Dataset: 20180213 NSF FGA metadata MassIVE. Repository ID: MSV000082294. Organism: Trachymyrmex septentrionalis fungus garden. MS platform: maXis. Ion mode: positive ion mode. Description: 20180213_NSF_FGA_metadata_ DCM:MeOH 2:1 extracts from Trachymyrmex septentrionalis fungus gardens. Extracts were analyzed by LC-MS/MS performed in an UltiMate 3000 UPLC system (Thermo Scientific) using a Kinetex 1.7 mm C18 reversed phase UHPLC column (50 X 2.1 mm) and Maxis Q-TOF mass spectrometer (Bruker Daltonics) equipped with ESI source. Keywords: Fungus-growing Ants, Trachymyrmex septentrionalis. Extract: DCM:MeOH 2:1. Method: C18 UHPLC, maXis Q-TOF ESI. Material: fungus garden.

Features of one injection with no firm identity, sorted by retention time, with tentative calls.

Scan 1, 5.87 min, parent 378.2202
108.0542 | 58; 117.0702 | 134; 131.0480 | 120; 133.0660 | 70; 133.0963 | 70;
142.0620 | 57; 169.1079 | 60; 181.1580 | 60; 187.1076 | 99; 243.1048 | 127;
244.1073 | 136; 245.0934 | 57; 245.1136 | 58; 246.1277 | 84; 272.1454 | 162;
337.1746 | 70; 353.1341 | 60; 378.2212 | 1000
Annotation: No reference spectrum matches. Candidate ion formulas, none certain: C20H32N3O2S+ (score 0.09, explains 81%). Low-mass fragments fit 133.0963 C5H13N2O2+, 117.0702 C9H9+.

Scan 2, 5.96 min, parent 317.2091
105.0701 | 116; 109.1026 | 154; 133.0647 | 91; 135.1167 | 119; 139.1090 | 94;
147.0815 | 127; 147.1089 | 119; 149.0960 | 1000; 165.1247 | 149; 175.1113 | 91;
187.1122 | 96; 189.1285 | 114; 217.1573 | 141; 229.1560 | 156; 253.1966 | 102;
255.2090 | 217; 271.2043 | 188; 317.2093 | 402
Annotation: Peaks explained: 255.2090 C19H27+, 149.0960 C10H13O+. Ion C20H29O3+, likely [M+H]+ of C20H28O3; structure open. (p = 0.87).
Chance of each structure for C20H28O3 [M+H]+: CC(C)C1=CC2=CCC3C(C)(C(=O)O)CCCC3(C)C2CC1=O, p=16%; CC(C)C1C=CC2=C(CCC3C(C)(C(=O)O)CCCC23C)C1=O, p=7%; something else, p=77%

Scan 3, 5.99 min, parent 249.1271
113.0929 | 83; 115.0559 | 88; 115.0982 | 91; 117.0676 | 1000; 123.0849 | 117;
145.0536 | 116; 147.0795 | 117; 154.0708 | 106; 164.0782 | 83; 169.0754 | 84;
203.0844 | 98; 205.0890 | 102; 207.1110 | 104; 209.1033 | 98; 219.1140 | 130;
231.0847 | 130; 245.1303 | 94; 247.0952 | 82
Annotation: Tentative composition C18H17O+. Much of the strong signal is not assigned to this ion.

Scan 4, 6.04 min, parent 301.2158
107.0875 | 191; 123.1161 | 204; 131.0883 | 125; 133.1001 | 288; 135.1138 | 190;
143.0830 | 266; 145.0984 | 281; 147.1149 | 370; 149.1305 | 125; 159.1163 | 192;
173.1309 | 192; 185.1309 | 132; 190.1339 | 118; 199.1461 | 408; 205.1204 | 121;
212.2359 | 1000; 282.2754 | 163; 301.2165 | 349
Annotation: Fragments: 199.1461 C15H19+, 133.1001 C10H13+. Composition C20H29O2+; not identified further. Much of the strong signal is not assigned to this ion.

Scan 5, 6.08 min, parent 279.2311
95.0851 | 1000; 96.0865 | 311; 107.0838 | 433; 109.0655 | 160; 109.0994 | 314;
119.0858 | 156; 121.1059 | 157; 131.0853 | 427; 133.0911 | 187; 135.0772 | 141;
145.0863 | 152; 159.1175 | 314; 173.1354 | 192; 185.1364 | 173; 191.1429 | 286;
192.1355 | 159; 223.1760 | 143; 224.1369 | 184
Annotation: Composition C18H31O2+; not identified further. Much of the strong signal is not assigned to this ion.

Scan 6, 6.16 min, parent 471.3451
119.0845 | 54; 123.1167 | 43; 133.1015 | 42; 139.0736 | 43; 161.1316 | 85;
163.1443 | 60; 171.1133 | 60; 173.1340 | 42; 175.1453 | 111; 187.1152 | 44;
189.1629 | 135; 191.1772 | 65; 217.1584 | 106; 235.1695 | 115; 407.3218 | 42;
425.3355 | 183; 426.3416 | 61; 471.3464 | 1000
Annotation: Composition C30H47O4+; not identified further.

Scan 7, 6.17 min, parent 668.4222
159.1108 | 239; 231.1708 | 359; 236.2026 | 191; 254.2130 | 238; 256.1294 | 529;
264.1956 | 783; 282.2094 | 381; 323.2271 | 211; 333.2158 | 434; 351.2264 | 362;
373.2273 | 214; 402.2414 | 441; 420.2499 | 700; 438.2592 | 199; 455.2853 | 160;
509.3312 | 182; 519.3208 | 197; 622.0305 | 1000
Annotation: Tentative composition C33H58N5O9+. (p = 0.57).
Chance of each structure for C33H57N5O9 [M+H]+: Stephensiolide F, CCCCCCC=CCCCC(=O)NC1C(=O)NC(CO)C(=O)NC(CO)C(=O)NC(C(C)C)C(=O)NC(C(C)CC)C(=O)OC1C, p=38%; something else, p=62%

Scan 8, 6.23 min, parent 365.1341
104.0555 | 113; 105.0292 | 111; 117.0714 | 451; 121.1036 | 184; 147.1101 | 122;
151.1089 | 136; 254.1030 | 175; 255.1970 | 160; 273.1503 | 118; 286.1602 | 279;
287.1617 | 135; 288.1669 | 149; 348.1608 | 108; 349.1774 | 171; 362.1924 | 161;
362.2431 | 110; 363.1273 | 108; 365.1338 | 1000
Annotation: Composition C20H22NaO5+; not identified further. This ion alone may not settle the call.

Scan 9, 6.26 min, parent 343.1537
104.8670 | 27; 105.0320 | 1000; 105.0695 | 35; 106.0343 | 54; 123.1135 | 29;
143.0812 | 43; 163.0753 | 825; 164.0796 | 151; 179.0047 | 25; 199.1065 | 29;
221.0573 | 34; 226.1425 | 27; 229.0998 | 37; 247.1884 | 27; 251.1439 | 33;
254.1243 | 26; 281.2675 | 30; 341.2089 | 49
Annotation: [M+H]+ of C20H22O5, probably Di(propylene glycol) dibenzoate, CC(COCC(C)OC(=O)c1ccccc1)OC(=O)c1ccccc1. A better scan would help confirm this. (p = 0.72).
Chance of each structure for C20H22O5 [M+H]+: Di(propylene glycol) dibenzoate, CC(COCC(C)OC(=O)c1ccccc1)OC(=O)c1ccccc1, p=72%; 2-(2-benzoyloxypropoxy)propyl benzoate, CC(COC(=O)c1ccccc1)OCC(C)OC(=O)c1ccccc1, p=8%; 3-(2-benzoyloxypropoxy)propyl benzoate, CC(COCCCOC(=O)c1ccccc1)OC(=O)c1ccccc1, p=5%; 3-(3-benzoyloxypropoxy)propyl benzoate, O=C(OCCCOCCCOC(=O)c1ccccc1)c1ccccc1, p=3%; something else, p=12%

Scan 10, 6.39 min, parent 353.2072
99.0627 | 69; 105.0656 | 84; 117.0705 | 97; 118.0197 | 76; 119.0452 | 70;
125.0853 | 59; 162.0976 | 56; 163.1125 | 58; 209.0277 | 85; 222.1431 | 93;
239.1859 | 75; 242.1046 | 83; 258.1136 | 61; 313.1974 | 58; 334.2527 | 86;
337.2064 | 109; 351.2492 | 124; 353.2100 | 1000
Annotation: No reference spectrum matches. No confident formula. Low-mass fragments fit 163.1125 C11H15O+, 117.0705 C9H9+.

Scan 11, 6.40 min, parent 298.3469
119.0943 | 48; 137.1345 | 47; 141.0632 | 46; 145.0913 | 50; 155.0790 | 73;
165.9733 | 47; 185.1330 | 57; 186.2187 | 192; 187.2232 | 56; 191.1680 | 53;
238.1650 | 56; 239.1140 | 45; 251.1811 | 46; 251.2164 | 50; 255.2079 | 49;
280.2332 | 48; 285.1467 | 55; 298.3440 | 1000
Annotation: Tentative composition C20H44N+.

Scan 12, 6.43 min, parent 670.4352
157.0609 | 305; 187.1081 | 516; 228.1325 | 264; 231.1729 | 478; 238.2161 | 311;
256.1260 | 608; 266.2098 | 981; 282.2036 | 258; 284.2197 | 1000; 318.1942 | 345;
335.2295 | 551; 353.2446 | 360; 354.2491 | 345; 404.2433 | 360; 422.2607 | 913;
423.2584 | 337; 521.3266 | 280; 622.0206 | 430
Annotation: Fragments: 404.2433 C23H34NO5+, 266.2098 C16H28NO2+, 231.1729 C16H23O+, 187.1081 C8H15N2O3+. Ion C33H60N5O9+, likely [M+H]+ of C33H59N5O9; structure open. (p = 0.74).
Chance of each structure for C33H59N5O9 [M+H]+: Stephensiolide I, CCCCCCCCCCCC(=O)NC1C(=O)NC(CO)C(=O)NC(CO)C(=O)NC(C(C)C)C(=O)NC(C(C)CC)C(=O)OC1C, p=38%; something else, p=62%

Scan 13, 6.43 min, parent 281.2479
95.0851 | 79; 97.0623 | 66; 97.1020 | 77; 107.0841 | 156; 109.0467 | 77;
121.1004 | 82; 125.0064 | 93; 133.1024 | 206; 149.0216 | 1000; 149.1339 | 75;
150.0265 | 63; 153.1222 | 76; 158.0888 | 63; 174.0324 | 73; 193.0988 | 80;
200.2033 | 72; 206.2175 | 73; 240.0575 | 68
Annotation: Main product ions: 121.1004 C9H13+, 107.0841 C8H11+, 97.1020 C7H13+, 95.0851 C7H11+. Tentative composition C18H33O2+. Much of the strong signal is not assigned to this ion.

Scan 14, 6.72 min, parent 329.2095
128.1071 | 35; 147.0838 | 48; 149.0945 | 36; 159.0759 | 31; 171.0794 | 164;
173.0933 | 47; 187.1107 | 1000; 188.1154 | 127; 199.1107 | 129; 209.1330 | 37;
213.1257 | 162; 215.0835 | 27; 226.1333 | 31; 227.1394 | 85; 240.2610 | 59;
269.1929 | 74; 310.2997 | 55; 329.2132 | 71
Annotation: Ion C21H29O3+, likely [M+H]+ of C21H28O3; structure open. A better scan would help confirm this. (p = 0.77).
Chance of each structure for C21H28O3 [M+H]+: methyl 7-oxodehydroabietate, COC(=O)C1(C)CCCC2(C)c3ccc(C(C)C)cc3C(=O)CC12, p=27%; CCC1(C(=O)O)CCCC2(C)c3ccc(C(C)C)cc3C(=O)CC12, p=3%; something else, p=70%

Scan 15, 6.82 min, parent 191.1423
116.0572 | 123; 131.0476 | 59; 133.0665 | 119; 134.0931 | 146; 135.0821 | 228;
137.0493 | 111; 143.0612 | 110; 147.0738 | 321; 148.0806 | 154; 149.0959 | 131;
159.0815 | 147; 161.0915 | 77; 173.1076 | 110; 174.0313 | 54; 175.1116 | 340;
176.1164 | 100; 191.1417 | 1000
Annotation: Tentative composition C13H19O+.

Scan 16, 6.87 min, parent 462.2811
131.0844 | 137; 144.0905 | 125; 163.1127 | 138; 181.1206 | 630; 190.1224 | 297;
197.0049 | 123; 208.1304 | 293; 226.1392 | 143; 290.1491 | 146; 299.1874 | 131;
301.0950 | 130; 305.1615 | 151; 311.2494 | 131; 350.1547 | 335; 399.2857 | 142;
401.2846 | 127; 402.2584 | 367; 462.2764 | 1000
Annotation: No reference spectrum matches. No confident formula. Losses from the precursor: C2H4O2 to 402.2584.

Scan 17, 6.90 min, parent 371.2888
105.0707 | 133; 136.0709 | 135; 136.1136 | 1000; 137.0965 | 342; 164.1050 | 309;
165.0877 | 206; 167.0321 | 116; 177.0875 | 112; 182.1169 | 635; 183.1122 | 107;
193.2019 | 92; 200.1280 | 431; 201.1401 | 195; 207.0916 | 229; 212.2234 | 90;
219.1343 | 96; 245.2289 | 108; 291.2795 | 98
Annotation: Peaks explained: 200.1280 C10H18NO3+, 182.1169 C10H16NO2+. Tentative composition C20H39N2O4+. (p = 0.87)

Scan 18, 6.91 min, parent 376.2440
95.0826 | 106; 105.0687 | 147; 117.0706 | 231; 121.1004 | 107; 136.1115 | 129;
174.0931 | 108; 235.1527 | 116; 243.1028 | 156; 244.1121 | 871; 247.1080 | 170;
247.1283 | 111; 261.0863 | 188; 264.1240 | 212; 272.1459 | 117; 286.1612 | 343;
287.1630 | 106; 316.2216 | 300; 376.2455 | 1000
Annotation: Tentative composition C22H34NO4+. A better scan would help confirm this. Much of the strong signal is not assigned to this ion.

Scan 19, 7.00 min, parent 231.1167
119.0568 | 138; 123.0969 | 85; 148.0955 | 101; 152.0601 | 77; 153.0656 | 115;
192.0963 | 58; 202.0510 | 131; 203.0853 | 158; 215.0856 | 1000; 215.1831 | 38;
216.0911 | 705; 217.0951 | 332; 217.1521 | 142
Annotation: Tentative composition C18H15+. This spectrum alone may not be enough to confirm it. (p = 0.82)

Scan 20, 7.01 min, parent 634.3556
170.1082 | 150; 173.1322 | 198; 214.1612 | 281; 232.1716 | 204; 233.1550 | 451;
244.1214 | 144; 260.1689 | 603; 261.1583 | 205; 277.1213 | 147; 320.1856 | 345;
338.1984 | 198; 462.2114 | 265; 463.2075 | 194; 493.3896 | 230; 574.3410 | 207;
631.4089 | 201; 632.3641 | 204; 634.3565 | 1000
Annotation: Tentative composition C30H48N7O8+. This spectrum alone may not be enough to confirm it. (p = 0.65)

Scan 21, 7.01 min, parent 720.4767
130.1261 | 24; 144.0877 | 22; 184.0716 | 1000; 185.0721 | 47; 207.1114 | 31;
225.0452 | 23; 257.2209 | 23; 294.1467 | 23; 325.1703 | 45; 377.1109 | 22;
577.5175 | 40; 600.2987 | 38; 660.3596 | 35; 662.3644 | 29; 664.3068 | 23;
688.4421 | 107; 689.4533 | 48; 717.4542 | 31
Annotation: Tentatively the lipid PS 31:1 (C37H70NO10P, [M+H]+). (p = 0.57)

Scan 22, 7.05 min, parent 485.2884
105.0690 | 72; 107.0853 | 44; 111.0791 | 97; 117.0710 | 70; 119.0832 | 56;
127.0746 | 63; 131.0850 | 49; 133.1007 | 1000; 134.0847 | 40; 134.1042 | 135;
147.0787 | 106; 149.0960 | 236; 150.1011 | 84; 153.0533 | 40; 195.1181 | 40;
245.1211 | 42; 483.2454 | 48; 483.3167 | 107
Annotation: [M+H]+ of C29H40O6, probably CCCc1ccc(C2OC(C(O)CO)C3OC(c4ccc(CCC)cc4)OC(CCC)C3O2)cc1. (p = 0.85).
Chance of each structure for C29H40O6 [M+H]+: CCCc1ccc(C2OC(C(O)CO)C3OC(c4ccc(CCC)cc4)OC(CCC)C3O2)cc1, p=85%; something else, p=15%

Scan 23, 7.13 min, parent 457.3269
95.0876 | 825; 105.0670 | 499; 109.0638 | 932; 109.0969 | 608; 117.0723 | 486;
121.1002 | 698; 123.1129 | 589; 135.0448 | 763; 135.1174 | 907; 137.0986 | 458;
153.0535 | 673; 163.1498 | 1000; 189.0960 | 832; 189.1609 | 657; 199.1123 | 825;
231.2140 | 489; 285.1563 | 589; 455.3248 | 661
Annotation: Tentative composition C29H45O4+. A better scan would help confirm this. Much of the strong signal is not assigned to this ion.

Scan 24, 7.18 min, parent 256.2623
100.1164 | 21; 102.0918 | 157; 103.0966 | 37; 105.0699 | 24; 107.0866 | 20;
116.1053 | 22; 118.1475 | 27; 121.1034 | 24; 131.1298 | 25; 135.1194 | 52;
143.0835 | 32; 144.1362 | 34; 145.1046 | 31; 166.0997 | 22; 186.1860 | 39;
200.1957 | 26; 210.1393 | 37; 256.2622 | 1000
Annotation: Ion C16H34NO+, likely [M+H]+ of C16H33NO; structure open.

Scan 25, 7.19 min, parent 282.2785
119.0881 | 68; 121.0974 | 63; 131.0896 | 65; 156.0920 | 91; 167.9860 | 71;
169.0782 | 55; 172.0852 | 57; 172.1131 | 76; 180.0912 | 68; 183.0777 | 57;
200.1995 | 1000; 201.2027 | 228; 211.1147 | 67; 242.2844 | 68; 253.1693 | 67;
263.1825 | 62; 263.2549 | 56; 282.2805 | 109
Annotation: Ion C18H36NO+, likely [M+H]+ of C18H35NO; structure open. (p = 0.75)
